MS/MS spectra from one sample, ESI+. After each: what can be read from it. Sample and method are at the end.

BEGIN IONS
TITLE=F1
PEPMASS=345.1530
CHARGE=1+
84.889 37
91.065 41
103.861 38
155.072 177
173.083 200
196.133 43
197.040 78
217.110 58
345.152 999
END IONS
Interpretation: Best ion formula, uncertain: C16H25O8+. RT = 175 s.
Assigned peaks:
- m/z 155.072 C8H11O3+
- m/z 173.083 C8H13O4+
- m/z 217.110 C10H17O5+
- m/z 345.152 precursor

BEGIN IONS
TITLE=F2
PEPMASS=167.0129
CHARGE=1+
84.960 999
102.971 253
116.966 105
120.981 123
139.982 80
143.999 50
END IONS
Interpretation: Reads as inorganic or metal-containing ion. RT = 176 s

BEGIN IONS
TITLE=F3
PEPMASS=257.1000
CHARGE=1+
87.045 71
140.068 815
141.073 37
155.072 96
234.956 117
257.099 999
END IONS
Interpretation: Ion formula C10H18NaO6+; adduct and structure open. This ion alone may not settle the call. RT = 171 s

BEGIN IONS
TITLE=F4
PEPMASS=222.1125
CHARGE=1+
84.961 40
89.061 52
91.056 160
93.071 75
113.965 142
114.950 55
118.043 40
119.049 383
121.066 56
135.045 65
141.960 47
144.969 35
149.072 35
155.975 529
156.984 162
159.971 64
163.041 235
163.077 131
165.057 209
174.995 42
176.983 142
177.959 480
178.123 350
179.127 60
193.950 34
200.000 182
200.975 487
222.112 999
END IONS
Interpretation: Ion formula C12H16NO3+; adduct and structure open. RT = 172 s

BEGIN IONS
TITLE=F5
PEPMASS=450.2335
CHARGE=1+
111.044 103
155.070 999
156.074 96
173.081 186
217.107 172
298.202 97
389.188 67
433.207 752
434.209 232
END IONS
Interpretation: [M+NH4]+ of C20H32O10, probably 1,4,7,14,17,20-hexaoxacyclohexacosane-8,13,21,26-tetrone, O=C1CCCCC(=O)OCCOCCOC(=O)CCCCC(=O)OCCOCCO1. Class: Carboxylic acids and derivatives. RT = 169 s.
Assigned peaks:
- m/z 111.044 C6H7O2+
- m/z 155.070 C8H11O3+
- m/z 173.081 C8H13O4+
- m/z 217.107 C10H17O5+
- m/z 298.202 C16H28NO4+
- m/z 433.207 C20H33O10+
Ranked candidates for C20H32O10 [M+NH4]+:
- 1,4,7,14,17,20-hexaoxacyclohexacosane-8,13,21,26-tetrone, O=C1CCCCC(=O)OCCOCCOC(=O)CCCCC(=O)OCCOCCO1 0.73
- other 0.27

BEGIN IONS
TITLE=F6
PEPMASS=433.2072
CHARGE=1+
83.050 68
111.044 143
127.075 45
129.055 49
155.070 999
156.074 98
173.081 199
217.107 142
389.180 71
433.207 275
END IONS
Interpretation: [M+H]+ of C20H32O10; best candidate, uncertain: 1,4,7,14,17,20-hexaoxacyclohexacosane-8,13,21,26-tetrone, O=C1CCCCC(=O)OCCOCCOC(=O)CCCCC(=O)OCCOCCO1. Class: Carboxylic acids and derivatives. RT = 171 s.
Assigned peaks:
- m/z 83.050 C5H7O+
- m/z 111.044 C6H7O2+
- m/z 127.075 C7H11O2+
- m/z 129.055 C6H9O3+
- m/z 155.070 C8H11O3+
- m/z 173.081 C8H13O4+
- m/z 217.107 C10H17O5+
- m/z 389.180 C18H29O9+
- m/z 433.207 precursor
Ranked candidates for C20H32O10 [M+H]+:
- 1,4,7,14,17,20-hexaoxacyclohexacosane-8,13,21,26-tetrone, O=C1CCCCC(=O)OCCOCCOC(=O)CCCCC(=O)OCCOCCO1 0.67
- other 0.33

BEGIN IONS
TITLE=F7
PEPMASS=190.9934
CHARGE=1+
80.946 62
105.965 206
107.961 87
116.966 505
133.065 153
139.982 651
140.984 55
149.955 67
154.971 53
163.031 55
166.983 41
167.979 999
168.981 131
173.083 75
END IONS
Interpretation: Reads as inorganic or metal-containing ion. RT = 168 s

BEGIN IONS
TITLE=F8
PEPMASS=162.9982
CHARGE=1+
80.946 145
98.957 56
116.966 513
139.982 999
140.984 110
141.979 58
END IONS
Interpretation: Reads as inorganic or metal-containing ion. RT = 173 s

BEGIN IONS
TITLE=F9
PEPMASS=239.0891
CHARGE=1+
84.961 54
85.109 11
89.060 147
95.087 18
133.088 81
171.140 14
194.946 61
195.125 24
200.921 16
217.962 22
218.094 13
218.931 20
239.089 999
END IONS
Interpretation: [M+Na]+ of C10H16O5; best candidate, uncertain: Lactone G (AA-DEG), O=C1CCCCC(=O)OCCOCCO1. This ion alone may not settle the call. RT = 173 s.
Assigned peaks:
- m/z 89.060 C4H9O2+
- m/z 95.087 C7H11+
- m/z 133.088 C6H13O3+
- m/z 239.089 precursor

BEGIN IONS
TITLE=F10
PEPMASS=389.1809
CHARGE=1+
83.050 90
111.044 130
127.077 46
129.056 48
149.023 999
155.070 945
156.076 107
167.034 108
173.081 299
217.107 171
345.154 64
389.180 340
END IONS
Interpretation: [M+H]+ of C18H28O9; best candidate, uncertain: 1,4,7,14,17-pentaoxacyclotricosane-8,13,18,23-tetrone, O=C1CCCCC(=O)OCCOC(=O)CCCCC(=O)OCCOCCO1. RT = 174 s.
Assigned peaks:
- m/z 83.050 C5H7O+
- m/z 111.044 C6H7O2+
- m/z 127.077 C7H11O2+
- m/z 129.056 C6H9O3+
- m/z 149.023 C8H5O3+
- m/z 155.070 C8H11O3+
- m/z 167.034 C8H7O4+
- m/z 173.081 C8H13O4+
- m/z 217.107 C10H17O5+
- m/z 345.154 C16H25O8+
- m/z 389.180 precursor
Ranked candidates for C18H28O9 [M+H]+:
- 1,4,7,14,17-pentaoxacyclotricosane-8,13,18,23-tetrone, O=C1CCCCC(=O)OCCOC(=O)CCCCC(=O)OCCOCCO1 0.65
- other 0.35

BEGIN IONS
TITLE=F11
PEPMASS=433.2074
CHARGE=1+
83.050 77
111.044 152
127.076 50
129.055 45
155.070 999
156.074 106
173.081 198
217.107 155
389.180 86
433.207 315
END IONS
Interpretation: [M+H]+ of C20H32O10; best candidate, uncertain: 1,4,7,14,17,20-hexaoxacyclohexacosane-8,13,21,26-tetrone, O=C1CCCCC(=O)OCCOCCOC(=O)CCCCC(=O)OCCOCCO1. Class: Carboxylic acids and derivatives. RT = 177 s.
Assigned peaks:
- m/z 83.050 C5H7O+
- m/z 111.044 C6H7O2+
- m/z 127.076 C7H11O2+
- m/z 129.055 C6H9O3+
- m/z 155.070 C8H11O3+
- m/z 173.081 C8H13O4+
- m/z 217.107 C10H17O5+
- m/z 389.180 C18H29O9+
- m/z 433.207 precursor
Ranked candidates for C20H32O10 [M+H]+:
- 1,4,7,14,17,20-hexaoxacyclohexacosane-8,13,21,26-tetrone, O=C1CCCCC(=O)OCCOCCOC(=O)CCCCC(=O)OCCOCCO1 0.67
- other 0.33

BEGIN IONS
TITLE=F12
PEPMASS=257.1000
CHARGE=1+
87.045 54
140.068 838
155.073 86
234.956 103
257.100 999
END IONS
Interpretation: Ion formula C10H18NaO6+; adduct and structure open. This ion alone may not settle the call. RT = 177 s

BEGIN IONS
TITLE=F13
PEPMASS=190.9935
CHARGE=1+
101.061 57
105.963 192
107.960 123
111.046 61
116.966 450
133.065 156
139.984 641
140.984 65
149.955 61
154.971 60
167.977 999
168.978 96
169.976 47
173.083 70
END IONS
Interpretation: Reads as inorganic or metal-containing ion. RT = 174 s

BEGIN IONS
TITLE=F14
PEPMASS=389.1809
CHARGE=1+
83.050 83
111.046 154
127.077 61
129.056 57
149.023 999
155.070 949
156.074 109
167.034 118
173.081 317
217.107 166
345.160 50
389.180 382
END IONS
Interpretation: [M+H]+ of C18H28O9; best candidate, uncertain: 1,4,7,14,17-pentaoxacyclotricosane-8,13,18,23-tetrone, O=C1CCCCC(=O)OCCOC(=O)CCCCC(=O)OCCOCCO1. RT = 168 s.
Assigned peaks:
- m/z 83.050 C5H7O+
- m/z 111.046 C6H7O2+
- m/z 127.077 C7H11O2+
- m/z 129.056 C6H9O3+
- m/z 149.023 C8H5O3+
- m/z 155.070 C8H11O3+
- m/z 167.034 C8H7O4+
- m/z 173.081 C8H13O4+
- m/z 217.107 C10H17O5+
- m/z 389.180 precursor
Ranked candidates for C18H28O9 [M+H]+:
- 1,4,7,14,17-pentaoxacyclotricosane-8,13,18,23-tetrone, O=C1CCCCC(=O)OCCOC(=O)CCCCC(=O)OCCOCCO1 0.65
- other 0.35

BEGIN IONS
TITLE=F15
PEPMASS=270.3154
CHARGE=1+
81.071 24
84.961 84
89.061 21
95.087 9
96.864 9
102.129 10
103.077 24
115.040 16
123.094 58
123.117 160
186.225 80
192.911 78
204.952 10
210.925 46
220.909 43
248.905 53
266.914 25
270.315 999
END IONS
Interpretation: Best ion formula, uncertain: C18H40N+. This scan alone may not settle the call. RT = 170 s

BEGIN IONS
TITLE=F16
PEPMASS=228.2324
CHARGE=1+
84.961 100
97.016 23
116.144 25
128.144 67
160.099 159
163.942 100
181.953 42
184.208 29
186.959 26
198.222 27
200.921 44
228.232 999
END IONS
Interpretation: Best ion formula, uncertain: C14H30NO+. This scan alone may not settle the call. RT = 170 s

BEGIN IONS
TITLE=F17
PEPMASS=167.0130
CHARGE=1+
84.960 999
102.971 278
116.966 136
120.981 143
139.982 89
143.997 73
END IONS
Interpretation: Reads as inorganic or metal-containing ion. RT = 169 s

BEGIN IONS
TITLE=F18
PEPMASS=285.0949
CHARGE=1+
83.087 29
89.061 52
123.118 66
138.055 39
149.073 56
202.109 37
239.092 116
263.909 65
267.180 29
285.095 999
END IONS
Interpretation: Best ion formula, uncertain: C11H18NaO7+. This ion alone may not settle the call. RT = 171 s

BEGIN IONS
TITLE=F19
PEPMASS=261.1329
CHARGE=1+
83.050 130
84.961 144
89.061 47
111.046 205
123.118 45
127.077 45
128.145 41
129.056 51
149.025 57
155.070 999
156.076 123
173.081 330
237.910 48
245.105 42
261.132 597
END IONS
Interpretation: Probably not a sample metabolite as such: magnesium adduct ion, MgC12H19N3O2+. RT = 174 s

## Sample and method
Sample origin: Homo sapiens
Acquired on: Q Exactive
Preparation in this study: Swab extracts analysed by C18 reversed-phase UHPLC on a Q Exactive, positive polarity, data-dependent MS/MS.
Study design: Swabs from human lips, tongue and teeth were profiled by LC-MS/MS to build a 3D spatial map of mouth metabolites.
Material: mouth swab
Method: C18 RP-UHPLC, Q Exactive, positive mode
Study: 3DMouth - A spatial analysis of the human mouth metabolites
Keywords: Human, Swab, Mouth, Teeth
